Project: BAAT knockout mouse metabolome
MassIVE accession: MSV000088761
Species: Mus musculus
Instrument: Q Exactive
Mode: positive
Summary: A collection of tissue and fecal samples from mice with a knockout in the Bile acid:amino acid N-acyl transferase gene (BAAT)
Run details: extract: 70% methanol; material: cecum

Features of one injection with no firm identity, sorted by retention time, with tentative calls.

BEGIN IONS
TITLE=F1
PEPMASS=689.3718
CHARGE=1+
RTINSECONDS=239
70.0651 24 C4H8N+
72.0807 82 C4H10N+
84.0443 14 C4H6NO+
86.0963 100 C5H12N+
102.0549 13 C4H8NO2+
185.1646 23 C10H21N2O+
245.0768 20 C9H13N2O6+
358.1601 15 C15H24N3O7+
457.2278 19
570.3121 13 C26H44N5O9+
END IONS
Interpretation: Best ion formula, uncertain: C30H53N6O12+. (p = 0.66)

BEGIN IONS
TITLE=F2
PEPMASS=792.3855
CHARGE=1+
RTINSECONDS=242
70.0650 100 C4H8N+
72.0807 11 C4H10N+
74.0599 21 C3H8NO+
84.0443 10 C4H6NO+
86.0963 19 C5H12N+
87.0552 8 C3H7N2O+
120.0806 30 C8H10N+
167.0811 13 C8H11N2O2+
212.1026 31 C9H14N3O3+
476.2492 54
END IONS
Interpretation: Best ion formula, uncertain: C35H54N9O12+. (p = 0.65)

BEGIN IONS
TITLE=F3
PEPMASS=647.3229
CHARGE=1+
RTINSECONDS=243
70.0650 13 C4H8N+
74.0599 20 C3H8NO+
84.0442 19 C4H6NO+
86.0962 100 C5H12N+
102.0547 9 C4H8NO2+
143.1177 32 C7H15N2O+
171.1125 12 C8H15N2O2+
197.1282 8 C10H17N2O2+
217.0814 12 C8H13N2O5+
516.2284 9 C21H34N5O10+
END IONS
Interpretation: Best ion formula, uncertain: C27H47N6O12+. (p = 0.65)

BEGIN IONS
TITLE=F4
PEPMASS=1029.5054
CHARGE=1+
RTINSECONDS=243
56.0497 19 C3H6N+
70.0651 93 C4H8N+
84.0806 35 C5H10N+
104.0527 40 C4H10NS+
120.0807 100 C8H10N+
129.1021 23 C6H13N2O+
206.0995 31
251.1208 46
446.2603 21
1029.5050 24 C48H73N10O13S+ (precursor)
END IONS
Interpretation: Best ion formula, uncertain: C48H73N10O13S+. (p = 0.72).
Ranked candidates for C48H72N10O13S [M+H]+: CSCCC(N)C(=O)NC(Cc1ccccc1)C(=O)NC(C)C(=O)NC(CO)C(=O)NC(Cc1ccccc1)C(=O)N1CCCC1C(=O)NC(C(=O)NC(C(=O)NC(CCCCN)C(=O)O)C(C)O)C(C)O (in silico) 0.12 | not listed 0.88

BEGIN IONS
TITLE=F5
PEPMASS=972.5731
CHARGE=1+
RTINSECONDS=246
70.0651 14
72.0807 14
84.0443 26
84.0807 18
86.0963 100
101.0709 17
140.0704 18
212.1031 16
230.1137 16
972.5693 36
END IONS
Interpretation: Fragments with one fitting formula: 140.0704 C7H10NO2+, 101.0709 C4H9N2O+, 86.0963 C5H12N+, 84.0807 C5H10N+, 84.0443 C4H6NO+, 72.0807 C4H10N+, 70.0651 C4H8N+. Commonly read as 86.0963 (leucine or isoleucine immonium), 84.0807 (lysine or pipecolate immonium), 84.0443 (glutamate or glutamine fragment), though other structures fit.

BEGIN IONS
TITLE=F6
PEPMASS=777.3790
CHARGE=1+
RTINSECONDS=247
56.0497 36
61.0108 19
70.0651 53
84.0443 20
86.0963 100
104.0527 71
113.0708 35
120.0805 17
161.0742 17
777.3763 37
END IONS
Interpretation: Fragments with one fitting formula: 120.0805 C8H10N+, 113.0708 C5H9N2O+, 86.0963 C5H12N+, 84.0443 C4H6NO+, 70.0651 C4H8N+, 56.0497 C3H6N+. Commonly read as 120.0805 (phenylalanine immonium), 86.0963 (leucine or isoleucine immonium), 84.0443 (glutamate or glutamine fragment), though other structures fit.

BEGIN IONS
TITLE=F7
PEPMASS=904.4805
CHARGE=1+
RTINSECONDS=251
70.0651 96 C4H8N+
74.0601 13 C3H8NO+
86.0963 100 C5H12N+
173.0919 13 C7H13N2O3+
197.1285 31
268.1651 14
357.2122 18
435.1899 68
470.2947 13
506.2278 14
END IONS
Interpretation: C39H70N9O13S+; most likely C39H69N9O13S as [M+H]+. No structure assigned. (p = 0.81)

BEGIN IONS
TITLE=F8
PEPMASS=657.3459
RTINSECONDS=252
70.0651 100 C4H8N+
72.0807 12 C4H10N+
84.0443 21 C4H6NO+
86.0963 48 C5H12N+
104.0527 18
110.0712 10 C5H8N3+
120.0808 14 C8H10N+
143.1177 25 C7H15N2O+
171.1125 13 C8H15N2O2+
245.1124 26 C10H17N2O5+
END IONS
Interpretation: Best ion formula, uncertain: C29H49N6O11+. (p = 0.58)

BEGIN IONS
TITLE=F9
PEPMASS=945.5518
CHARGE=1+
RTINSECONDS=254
70.0651 100 C4H8N+
72.0807 41 C4H10N+
86.0963 31 C5H12N+
120.0807 95 C8H10N+
143.1178 24 C7H15N2O+
157.0971 16 C7H13N2O2+
167.0814 18 C8H11N2O2+
171.1126 12 C8H15N2O2+
185.0918 22 C8H13N2O3+
945.5496 57 C44H73N12O11+ (precursor)
END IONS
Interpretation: Best ion formula, uncertain: C44H73N12O11+. Likely class: Polypeptides. (p = 0.88)

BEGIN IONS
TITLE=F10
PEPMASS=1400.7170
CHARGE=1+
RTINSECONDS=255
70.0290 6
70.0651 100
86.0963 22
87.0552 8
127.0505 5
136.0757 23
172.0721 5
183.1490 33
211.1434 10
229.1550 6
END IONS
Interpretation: Fragments with one fitting formula: 136.0757 C8H10NO+, 127.0505 C5H7N2O2+, 87.0552 C3H7N2O+, 86.0963 C5H12N+, 70.0651 C4H8N+, 70.0290 C3H4NO+. Commonly read as 136.0757 (tyrosine immonium), 86.0963 (leucine or isoleucine immonium), 70.0651 (proline immonium), though other structures fit.

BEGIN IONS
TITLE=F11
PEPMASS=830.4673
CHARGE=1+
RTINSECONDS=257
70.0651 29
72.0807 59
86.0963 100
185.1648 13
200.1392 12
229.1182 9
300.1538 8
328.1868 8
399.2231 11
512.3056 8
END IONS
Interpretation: Fragments with one fitting formula: 86.0963 C5H12N+, 72.0807 C4H10N+, 70.0651 C4H8N+. Commonly read as 86.0963 (leucine or isoleucine immonium), 70.0651 (proline immonium), though other structures fit.

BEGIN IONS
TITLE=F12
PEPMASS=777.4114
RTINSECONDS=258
70.0651 54 C4H8N+
72.0807 23 C4H10N+
84.0443 40 C4H6NO+
86.0963 57 C5H12N+
102.0547 18 C4H8NO2+
110.0713 16 C5H8N3+
120.0807 100 C8H10N+
191.1176 33 C11H15N2O+
219.1120 22 C12H15N2O2+
660.3351 16
END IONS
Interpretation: C36H57N8O11+; most likely C36H56N8O11 as [M+H]+. No structure assigned. (p = 0.73)

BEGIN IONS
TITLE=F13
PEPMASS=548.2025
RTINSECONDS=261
70.0650 98 C4H8N+
72.0807 79 C4H10N+
86.0963 90 C5H12N+
119.0728 34 C8H9N+•
129.1021 35 C6H13N2O+
136.0757 100 C8H10NO+
159.1123 24 C7H15N2O2+
187.1071 22 C8H15N2O3+
269.1279 51 C16H17N2O2+
385.1382 53 C20H21N2O6+
END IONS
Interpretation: C29H30N3O8+; most likely C29H29N3O8 as [M+H]+. No structure assigned. Likely class: Carboxylic acids and derivatives. A better scan would help confirm this. (p = 0.90).
Ranked candidates for C29H29N3O8 [M+H]+: CC(=O)NC1Cc2cccc(c2)Oc2cc(ccc2O)CC(C(=O)O)NC(=O)C(Cc2ccc(O)cc2)NC1=O 0.21 | CC(=O)NC1Cc2ccc(cc2)Oc2cc(ccc2O)CC(C(=O)O)N=C(O)C(Cc2ccc(O)cc2)N=C1O 0.15 | not listed 0.64

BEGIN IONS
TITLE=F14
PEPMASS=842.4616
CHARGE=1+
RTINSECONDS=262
70.0651 100 C4H8N+
72.0807 73 C4H10N+
84.0807 22 C5H10N+
86.0963 67 C5H12N+
110.0711 19 C5H8N3+
131.0816 15 C5H11N2O2+
198.0874 15 C8H12N3O3+
483.2181 17
596.3008 20
614.3121 50 C26H44N7O10+
END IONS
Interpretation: Best ion formula, uncertain: C37H64N9O13+. (p = 0.56)

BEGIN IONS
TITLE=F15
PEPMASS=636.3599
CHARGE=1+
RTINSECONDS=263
70.0651 12 C4H8N+
72.0807 72 C4H10N+
84.0443 11 C4H6NO+
86.0963 100 C5H12N+
132.1017 17 C6H14NO2+
136.0756 56 C8H10NO+
185.1646 41 C10H21N2O+
213.1594 40 C11H21N2O2+
295.1644 13 C15H23N2O4+
342.2014 31 C16H28N3O5+
END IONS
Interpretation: C31H50N5O9+; most likely C31H49N5O9 as [M+H]+. No structure assigned. (p = 0.81)

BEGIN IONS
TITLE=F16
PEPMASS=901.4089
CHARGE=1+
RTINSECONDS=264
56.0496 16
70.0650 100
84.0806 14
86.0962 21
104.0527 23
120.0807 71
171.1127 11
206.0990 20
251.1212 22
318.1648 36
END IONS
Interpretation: Fragments with one fitting formula: 171.1127 C8H15N2O2+, 120.0807 C8H10N+, 86.0962 C5H12N+, 84.0806 C5H10N+, 70.0650 C4H8N+, 56.0496 C3H6N+. Commonly read as 120.0807 (phenylalanine immonium), 86.0962 (leucine or isoleucine immonium), 70.0650 (proline immonium), though other structures fit.

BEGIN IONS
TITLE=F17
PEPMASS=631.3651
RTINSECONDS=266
60.0444 9 C2H6NO+
70.0651 37 C4H8N+
72.0807 82 C4H10N+
86.0962 100 C5H12N+
87.0550 10 C3H7N2O+
114.0912 10 C6H12NO+
159.1126 65 C7H15N2O2+
187.1074 38 C8H15N2O3+
415.2162 19
514.2874 10 C23H40N5O8+
END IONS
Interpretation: Best ion formula, uncertain: C28H51N6O10+. Another ion of the same compound would help confirm this. (p = 0.69)

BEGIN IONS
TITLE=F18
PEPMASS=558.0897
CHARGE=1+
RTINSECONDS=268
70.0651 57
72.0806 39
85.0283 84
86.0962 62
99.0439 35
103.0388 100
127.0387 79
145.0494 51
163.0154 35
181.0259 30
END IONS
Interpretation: Fragments with one fitting formula: 145.0494 C6H9O4+, 127.0387 C6H7O3+, 103.0388 C4H7O3+, 99.0439 C5H7O2+, 86.0962 C5H12N+, 85.0283 C4H5O2+, 72.0806 C4H10N+, 70.0651 C4H8N+. Commonly read as 86.0962 (leucine or isoleucine immonium), 70.0651 (proline immonium), though other structures fit.

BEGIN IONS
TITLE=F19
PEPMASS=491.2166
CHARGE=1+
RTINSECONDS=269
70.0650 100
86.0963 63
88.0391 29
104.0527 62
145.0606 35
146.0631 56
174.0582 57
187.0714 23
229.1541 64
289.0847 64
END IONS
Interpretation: Formula candidates: C20H35N4O8S+ 0.13. Fragments with one fitting formula: 145.0606 C5H9N2O3+, 88.0391 C3H6NO2+, 86.0963 C5H12N+, 70.0650 C4H8N+. Commonly read as 86.0963 (leucine or isoleucine immonium), 70.0650 (proline immonium), though other structures fit.

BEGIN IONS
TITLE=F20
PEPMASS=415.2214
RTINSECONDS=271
72.0807 51 C4H10N+
86.0963 100 C5H12N+
107.0490 34 C7H7O+
137.0595 41 C8H9O2+
143.1177 17 C7H15N2O+
220.1327 29 C13H18NO2+
237.1593 21 C13H21N2O2+
250.1432 21 C14H20NO3+
267.1696 15 C14H23N2O3+
415.2217 29 C23H31N2O5+ (precursor)
END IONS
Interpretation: C23H31N2O5+; most likely C23H30N2O5 as [M+H]+. No structure assigned. (p = 0.90).
Ranked candidates for C23H30N2O5 [M+H]+: COc1cc(CCC(=O)NCCCCNC(=O)CCc2ccc(O)cc2)ccc1O (in silico) 0.21 | not listed 0.79

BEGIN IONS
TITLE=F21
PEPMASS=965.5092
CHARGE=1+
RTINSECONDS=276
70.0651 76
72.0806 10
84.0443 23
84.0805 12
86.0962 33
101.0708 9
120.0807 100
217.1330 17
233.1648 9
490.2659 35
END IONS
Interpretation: Fragments with one fitting formula: 120.0807 C8H10N+, 101.0708 C4H9N2O+, 86.0962 C5H12N+, 84.0805 C5H10N+, 84.0443 C4H6NO+, 72.0806 C4H10N+, 70.0651 C4H8N+. Commonly read as 120.0807 (phenylalanine immonium), 86.0962 (leucine or isoleucine immonium), 84.0443 (glutamate or glutamine fragment), though other structures fit.

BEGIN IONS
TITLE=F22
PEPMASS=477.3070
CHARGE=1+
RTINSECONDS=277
55.0544 5 C4H7+
70.0651 6 C4H8N+
72.0807 79 C4H10N+
86.0963 19 C5H12N+
120.0807 100 C8H10N+
171.1491 16 C9H19N2O+
199.1438 16 C10H19N2O2+
219.1481 5 C13H19N2O+
247.1435 5 C14H19N2O2+
279.1697 39 C15H23N2O3+
END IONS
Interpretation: C25H41N4O5+; most likely C25H40N4O5 as [M+H]+. No structure assigned. Likely class: Polypeptides. (p = 0.89)

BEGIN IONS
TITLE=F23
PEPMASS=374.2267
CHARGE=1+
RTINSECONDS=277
69.0700 6 C5H9+
86.0963 100 C5H12N+
110.0712 14 C5H8N3+
132.1021 4
146.1176 6 C7H16NO2+
156.0766 24 C6H10N3O2+
201.1241 9 C9H17N2O3+
203.1439 6
219.1739 40 C15H23O+
225.1235 8 C11H17N2O3+
END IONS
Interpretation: Best ion formula, uncertain: C17H32N3O6+. A better scan would help confirm this. (p = 0.67)

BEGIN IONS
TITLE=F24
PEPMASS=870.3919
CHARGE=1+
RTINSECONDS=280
70.0650 55 C4H8N+
84.0442 21 C4H6NO+
84.0806 26 C5H10N+
86.0962 100 C5H12N+
110.0710 20 C5H8N3+
120.0807 21 C8H10N+
136.0757 60 C8H10NO+
201.1231 50 C9H17N2O3+
229.1180 16 C10H17N2O4+
608.2527 16
END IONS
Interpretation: Best ion formula, uncertain: C38H60N7O14S+. (p = 0.65)

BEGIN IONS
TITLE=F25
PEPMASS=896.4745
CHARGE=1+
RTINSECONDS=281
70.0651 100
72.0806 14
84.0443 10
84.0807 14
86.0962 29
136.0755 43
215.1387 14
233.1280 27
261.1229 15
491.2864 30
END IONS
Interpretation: Fragments with one fitting formula: 136.0755 C8H10NO+, 86.0962 C5H12N+, 84.0807 C5H10N+, 84.0443 C4H6NO+, 72.0806 C4H10N+, 70.0651 C4H8N+. Commonly read as 136.0755 (tyrosine immonium), 86.0962 (leucine or isoleucine immonium), 70.0651 (proline immonium), though other structures fit.

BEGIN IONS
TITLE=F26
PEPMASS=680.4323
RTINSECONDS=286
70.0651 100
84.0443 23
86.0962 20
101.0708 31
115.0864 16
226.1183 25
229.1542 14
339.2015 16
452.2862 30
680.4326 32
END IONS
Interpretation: Fragments with one fitting formula: 115.0864 C5H11N2O+, 101.0708 C4H9N2O+, 86.0962 C5H12N+, 84.0443 C4H6NO+, 70.0651 C4H8N+. Commonly read as 86.0962 (leucine or isoleucine immonium), 84.0443 (glutamate or glutamine fragment), 70.0651 (proline immonium), though other structures fit.

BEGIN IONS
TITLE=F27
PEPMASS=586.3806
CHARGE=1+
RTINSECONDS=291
69.0699 4
70.0650 10 C4H8N+
72.0807 5 C4H10N+
86.0963 100 C5H12N+
199.1800 12 C11H23N2O+
201.1234 11 C9H17N2O3+
227.1752 8 C12H23N2O2+
229.1177 7 C10H17N2O4+
342.2018 16 C16H28N3O5+
427.2902 4
END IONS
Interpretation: C28H52N5O8+; most likely C28H51N5O8 as [M+H]+. No structure assigned. (p = 0.87)

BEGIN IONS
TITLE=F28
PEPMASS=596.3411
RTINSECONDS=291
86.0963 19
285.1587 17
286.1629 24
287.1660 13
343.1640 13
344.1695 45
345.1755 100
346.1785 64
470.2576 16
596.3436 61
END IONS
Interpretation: Fragments with one fitting formula: 86.0963 C5H12N+. Commonly read as 86.0963 (leucine or isoleucine immonium), though other structures fit.

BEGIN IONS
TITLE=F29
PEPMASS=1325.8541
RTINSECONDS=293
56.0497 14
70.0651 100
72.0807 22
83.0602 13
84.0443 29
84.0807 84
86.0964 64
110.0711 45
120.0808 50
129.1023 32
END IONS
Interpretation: Fragments with one fitting formula: 129.1023 C6H13N2O+, 120.0808 C8H10N+, 110.0711 C5H8N3+, 86.0964 C5H12N+, 84.0807 C5H10N+, 84.0443 C4H6NO+, 83.0602 C4H7N2+, 72.0807 C4H10N+, 70.0651 C4H8N+, 56.0497 C3H6N+. Commonly read as 120.0808 (phenylalanine immonium), 110.0711 (histidine immonium), 86.0964 (leucine or isoleucine immonium), though other structures fit.

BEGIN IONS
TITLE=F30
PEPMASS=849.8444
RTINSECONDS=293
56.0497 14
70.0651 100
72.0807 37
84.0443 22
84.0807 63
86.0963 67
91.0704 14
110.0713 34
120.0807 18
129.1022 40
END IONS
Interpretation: Fragments with one fitting formula: 129.1022 C6H13N2O+, 120.0807 C8H10N+, 110.0713 C5H8N3+, 86.0963 C5H12N+, 84.0807 C5H10N+, 84.0443 C4H6NO+, 72.0807 C4H10N+, 70.0651 C4H8N+, 56.0497 C3H6N+. Commonly read as 120.0807 (phenylalanine immonium), 110.0713 (histidine immonium), 86.0963 (leucine or isoleucine immonium), though other structures fit.

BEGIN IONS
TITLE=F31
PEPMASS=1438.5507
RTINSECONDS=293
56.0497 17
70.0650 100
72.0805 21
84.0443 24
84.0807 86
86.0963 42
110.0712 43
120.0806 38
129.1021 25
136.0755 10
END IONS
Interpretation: Fragments with one fitting formula: 136.0755 C8H10NO+, 129.1021 C6H13N2O+, 120.0806 C8H10N+, 110.0712 C5H8N3+, 86.0963 C5H12N+, 84.0807 C5H10N+, 84.0443 C4H6NO+, 72.0805 C4H10N+, 70.0650 C4H8N+, 56.0497 C3H6N+. Commonly read as 120.0806 (phenylalanine immonium), 110.0712 (histidine immonium), 86.0963 (leucine or isoleucine immonium), though other structures fit.

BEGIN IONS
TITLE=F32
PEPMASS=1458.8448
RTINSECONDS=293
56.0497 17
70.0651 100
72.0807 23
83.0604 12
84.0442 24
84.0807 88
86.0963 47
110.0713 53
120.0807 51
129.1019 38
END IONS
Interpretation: Fragments with one fitting formula: 129.1019 C6H13N2O+, 120.0807 C8H10N+, 110.0713 C5H8N3+, 86.0963 C5H12N+, 84.0807 C5H10N+, 84.0442 C4H6NO+, 83.0604 C4H7N2+, 72.0807 C4H10N+, 70.0651 C4H8N+, 56.0497 C3H6N+. Commonly read as 120.0807 (phenylalanine immonium), 110.0713 (histidine immonium), 86.0963 (leucine or isoleucine immonium), though other structures fit.

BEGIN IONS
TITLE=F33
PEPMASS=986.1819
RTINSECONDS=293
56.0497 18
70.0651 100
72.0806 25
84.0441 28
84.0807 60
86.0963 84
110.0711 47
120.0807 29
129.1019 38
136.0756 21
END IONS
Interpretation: Fragments with one fitting formula: 136.0756 C8H10NO+, 129.1019 C6H13N2O+, 120.0807 C8H10N+, 110.0711 C5H8N3+, 86.0963 C5H12N+, 84.0807 C5H10N+, 84.0441 C4H6NO+, 72.0806 C4H10N+, 70.0651 C4H8N+, 56.0497 C3H6N+. Commonly read as 136.0756 (tyrosine immonium), 120.0807 (phenylalanine immonium), 110.0711 (histidine immonium), though other structures fit.

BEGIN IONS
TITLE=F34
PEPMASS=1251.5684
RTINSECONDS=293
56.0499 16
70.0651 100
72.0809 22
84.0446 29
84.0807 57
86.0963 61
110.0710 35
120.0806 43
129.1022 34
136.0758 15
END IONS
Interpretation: Fragments with one fitting formula: 136.0758 C8H10NO+, 129.1022 C6H13N2O+, 120.0806 C8H10N+, 110.0710 C5H8N3+, 86.0963 C5H12N+, 84.0807 C5H10N+, 84.0446 C4H6NO+, 72.0809 C4H10N+, 70.0651 C4H8N+, 56.0499 C3H6N+. Commonly read as 136.0758 (tyrosine immonium), 120.0806 (phenylalanine immonium), 110.0710 (histidine immonium), though other structures fit.
